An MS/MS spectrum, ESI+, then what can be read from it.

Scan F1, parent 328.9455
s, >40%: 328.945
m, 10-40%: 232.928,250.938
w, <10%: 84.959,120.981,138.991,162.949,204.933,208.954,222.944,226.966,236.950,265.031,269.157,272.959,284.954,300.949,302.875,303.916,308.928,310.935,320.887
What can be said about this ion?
Reads as inorganic or metal-containing ion. Eluted at 39 s.

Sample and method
Source given for the study: environmental samples
MS platform: Q Exactive
Preparation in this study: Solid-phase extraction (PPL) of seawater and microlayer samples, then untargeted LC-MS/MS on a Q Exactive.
Material: filter
Setting: seaspray mesocosm
Extract: solid-phase extraction (PPL)
Data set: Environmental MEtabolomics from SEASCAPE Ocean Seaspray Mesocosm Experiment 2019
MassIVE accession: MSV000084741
